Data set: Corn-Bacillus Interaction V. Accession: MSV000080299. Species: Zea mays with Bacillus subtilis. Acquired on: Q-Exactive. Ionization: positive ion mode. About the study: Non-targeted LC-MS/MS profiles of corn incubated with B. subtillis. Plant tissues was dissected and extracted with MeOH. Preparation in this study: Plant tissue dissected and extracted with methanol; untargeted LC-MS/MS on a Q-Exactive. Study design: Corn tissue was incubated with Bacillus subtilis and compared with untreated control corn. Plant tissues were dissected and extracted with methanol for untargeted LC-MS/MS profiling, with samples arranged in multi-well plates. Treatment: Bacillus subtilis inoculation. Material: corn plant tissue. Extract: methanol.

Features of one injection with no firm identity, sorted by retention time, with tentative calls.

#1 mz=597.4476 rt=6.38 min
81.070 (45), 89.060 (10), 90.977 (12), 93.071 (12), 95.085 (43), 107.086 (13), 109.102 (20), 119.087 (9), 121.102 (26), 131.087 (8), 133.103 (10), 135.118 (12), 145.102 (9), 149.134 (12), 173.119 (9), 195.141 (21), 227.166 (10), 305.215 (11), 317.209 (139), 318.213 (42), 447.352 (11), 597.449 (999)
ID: Low-mass fragments fit 145.102 C11H13+, 119.087 C9H11+, 109.102 C8H13+, 107.086 C8H11+, 95.085 C7H11+, 93.071 C7H9+, 89.060 C4H9O2+, 81.070 C6H9+.

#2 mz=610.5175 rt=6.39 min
81.070 (31, C6H9+), 95.086 (35, C7H11+), 109.102 (48, C8H13+), 177.054 (65, C10H9O3+), 281.299 (38), 282.278 (145, C18H36NO+), 283.287 (36), 293.211 (85), 299.310 (43), 301.214 (83), 309.329 (18), 310.315 (114), 319.224 (172, C18H32NaO3+), 327.341 (34), 329.214 (45), 387.122 (44), 443.184 (52), 499.239 (128), 500.250 (40), 555.312 (18), 565.578 (59), 610.517 (999, precursor)
ID: C38H69NNaO3+; most likely C38H69NO3 as [M+Na]+. No structure assigned. This ion alone may not settle the call. Estimated probability 0.78.

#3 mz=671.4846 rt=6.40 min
81.071 (28, C6H9+), 83.086 (20, C6H11+), 93.071 (16, C7H9+), 95.086 (26, C7H11+), 97.102 (19, C7H13+), 102.068 (8), 107.086 (8), 109.102 (15, C8H13+), 117.092 (8), 119.087 (29), 121.102 (10), 133.087 (8), 135.118 (8), 333.166 (17, C17H26NaO5+), 333.203 (291, C18H30NaO4+), 334.212 (68), 335.219 (93, C18H32NaO4+), 339.289 (50), 389.229 (103, C21H34NaO5+), 390.238 (9), 391.246 (50), 671.486 (999, precursor)
ID: Ion formula probably C39H68NaO7+.

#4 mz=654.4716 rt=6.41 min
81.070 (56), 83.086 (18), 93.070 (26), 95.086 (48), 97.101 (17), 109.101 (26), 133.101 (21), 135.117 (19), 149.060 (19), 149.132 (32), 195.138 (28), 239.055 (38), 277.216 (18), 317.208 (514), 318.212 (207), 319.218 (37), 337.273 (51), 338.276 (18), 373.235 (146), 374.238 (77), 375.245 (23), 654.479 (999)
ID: Low-mass fragments fit 149.132 C11H17+, 109.101 C8H13+, 95.086 C7H11+, 93.070 C7H9+, 81.070 C6H9+.

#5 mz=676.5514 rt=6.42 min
81.070 (253, C6H9+), 93.071 (167, C7H9+), 95.085 (307, C7H11+), 99.081 (70, C6H11O+), 105.071 (67, C8H9+), 107.087 (161), 109.102 (166), 121.102 (210), 135.118 (230), 151.113 (76), 161.134 (83), 179.143 (715, C12H19O+), 180.148 (89), 277.216 (753, C18H29O2+), 278.224 (180, C18H30O2+•), 337.273 (810, C21H37O3+), 338.284 (190, C24H36N+), 351.254 (293, C21H35O4+), 352.261 (151), 586.546 (78), 613.482 (999, C39H65O5+), 614.487 (554, C39H66O5+•)
ID: Ion formula probably C41H74NO6+.

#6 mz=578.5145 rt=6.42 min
79.055 (134, C6H7+), 81.070 (376, C6H9+), 83.086 (132, C6H11+), 93.070 (167, C7H9+), 95.086 (407, C7H11+), 109.101 (228, C8H13+), 119.086 (142, C9H11+), 121.101 (147, C9H13+), 133.101 (138, C10H13+), 135.119 (117), 262.253 (536, C18H32N+), 263.260 (116), 264.273 (133), 280.263 (479, C18H34NO+), 281.267 (120), 282.278 (158, C18H36NO+), 298.273 (361, C18H36NO2+), 316.285 (150, C18H38NO3+), 542.493 (162, C36H64NO2+), 560.504 (999, C36H66NO3+), 561.508 (573), 578.515 (149, precursor)
ID: C36H68NO4+; most likely C36H67NO4 as [M+H]+. No structure assigned. Estimated probability 0.96.

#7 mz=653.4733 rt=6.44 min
79.054 (9), 81.070 (21, C6H9+), 83.085 (9), 93.069 (9), 95.086 (20, C7H11+), 107.085 (7), 109.101 (12), 119.085 (7), 133.101 (7), 135.116 (6), 149.059 (8), 221.044 (6), 231.170 (16), 239.055 (18, C11H11O6+), 295.117 (6), 317.208 (435, C18H30NaO3+), 318.212 (94), 337.273 (21), 338.277 (7), 373.235 (84, C21H34NaO4+), 374.239 (26), 653.475 (999, precursor)
ID: C39H66NaO6+; most likely C39H66O6 as [M+Na]+. No structure assigned. Estimated probability 0.76.

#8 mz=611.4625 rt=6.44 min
81.071 (86, C6H9+), 93.071 (31), 95.086 (97, C7H11+), 109.102 (39), 133.102 (30), 149.062 (34), 151.114 (32), 195.067 (31), 221.048 (76), 239.059 (78), 241.072 (34), 293.216 (81), 301.213 (233, C18H30NaO2+), 302.221 (90), 307.195 (28), 310.313 (32), 315.235 (82), 319.189 (61), 319.224 (999, C18H32NaO3+), 320.227 (224), 333.239 (116, C19H34NaO3+), 611.462 (839, precursor)
ID: C37H64NaO5+; most likely C37H64O5 as [M+Na]+. No structure assigned. A better scan would help confirm this. Estimated probability 0.76.

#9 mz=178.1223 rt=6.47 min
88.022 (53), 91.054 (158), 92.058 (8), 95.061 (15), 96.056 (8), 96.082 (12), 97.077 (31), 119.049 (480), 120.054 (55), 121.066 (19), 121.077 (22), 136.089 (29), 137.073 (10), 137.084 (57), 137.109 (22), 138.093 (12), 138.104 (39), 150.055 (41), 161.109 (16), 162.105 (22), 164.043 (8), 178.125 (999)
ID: Losses from the precursor: C3H9N to 119.049. Ranked ion formulas (unconfirmed): C11H16NO+ 0.66. If right, neutral C11H15NO, [M+H]+. If C11H16NO+: fragments: 119.049 C8H7O+, 91.054 C7H7+.

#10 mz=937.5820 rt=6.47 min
81.071 (58, C6H9+), 85.029 (79, C4H5O2+), 91.040 (68, C3H7O3+), 93.071 (31, C7H9+), 95.086 (54, C7H11+), 97.029 (68, C5H5O2+), 313.278 (25), 314.179 (32), 332.190 (27), 342.175 (49), 347.100 (51), 378.191 (166, C19H32NaO4P+•), 405.143 (89), 434.189 (69), 497.316 (28), 519.304 (74), 659.362 (166), 660.377 (66, C35H58NaO8P+•), 681.348 (213), 682.366 (77), 775.546 (28), 937.585 (999, precursor)
ID: Ion formula probably C49H87NaO13P+. A better scan would help confirm this. Estimated probability 0.81.

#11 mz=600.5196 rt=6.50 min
81.070 (335, C6H9+), 83.086 (182, C6H11+), 85.102 (157, C6H13+), 93.070 (190, C7H9+), 95.086 (338, C7H11+), 107.087 (114), 109.101 (164, C8H13+), 111.080 (230, C7H11O+), 113.096 (116, C7H13O+), 121.101 (128, C9H13+), 133.101 (106, C10H13+), 135.117 (147, C10H15+), 149.133 (351, C11H17+), 159.117 (195, C12H15+), 165.127 (136, C11H17O+), 177.128 (195, C12H17O+), 195.138 (499, C12H19O2+), 227.164 (246, C13H23O3+), 277.216 (999, C18H29O2+), 278.220 (186), 295.226 (133, C18H31O3+), 309.242 (338, C19H33O3+)
ID: Ion formula probably C35H70NO6+. Estimated probability 0.59.

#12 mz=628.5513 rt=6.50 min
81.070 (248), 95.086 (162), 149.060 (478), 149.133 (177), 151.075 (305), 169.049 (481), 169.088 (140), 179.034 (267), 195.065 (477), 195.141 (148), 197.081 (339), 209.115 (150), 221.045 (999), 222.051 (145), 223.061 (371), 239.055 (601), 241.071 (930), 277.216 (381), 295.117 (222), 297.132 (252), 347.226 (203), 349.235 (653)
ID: Low-mass fragments fit 149.133 C11H17+, 95.086 C7H11+, 81.070 C6H9+.

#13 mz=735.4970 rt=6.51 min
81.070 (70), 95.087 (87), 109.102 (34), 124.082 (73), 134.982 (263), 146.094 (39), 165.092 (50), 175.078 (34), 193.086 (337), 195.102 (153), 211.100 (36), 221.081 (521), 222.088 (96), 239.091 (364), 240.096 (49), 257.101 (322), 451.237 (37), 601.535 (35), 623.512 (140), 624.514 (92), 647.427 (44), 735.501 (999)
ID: Low-mass fragments fit 109.102 C8H13+, 95.087 C7H11+, 81.070 C6H9+.

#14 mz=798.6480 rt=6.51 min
81.070 (52, C6H9+), 93.070 (44, C7H9+), 94.065 (43, C6H8N+), 95.086 (63, C7H11+), 105.070 (38), 119.086 (38), 121.101 (47, C9H13+), 133.103 (38), 233.226 (34), 245.227 (37), 250.253 (74, C17H32N+), 262.253 (999, C18H32N+), 263.257 (195), 280.263 (68, C18H34NO+), 356.352 (35), 600.572 (150, C40H74NO2+), 601.575 (86, C37H77O5+), 602.587 (35), 618.580 (61, C40H76NO3+), 619.583 (37), 731.460 (131), 732.465 (59)
ID: A weak lead: HexCer 40:2;O3, C46H87NO9, [M+H]+. Estimated probability 0.50.

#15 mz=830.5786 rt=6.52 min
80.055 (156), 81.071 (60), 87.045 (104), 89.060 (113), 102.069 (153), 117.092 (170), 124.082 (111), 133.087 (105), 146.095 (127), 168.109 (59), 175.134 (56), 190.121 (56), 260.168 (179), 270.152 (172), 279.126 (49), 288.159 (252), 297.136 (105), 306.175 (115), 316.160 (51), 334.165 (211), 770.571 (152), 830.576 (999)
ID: Low-mass fragments fit 133.087 C6H13O3+, 89.060 C4H9O2+, 87.045 C4H7O2+, 81.071 C6H9+.
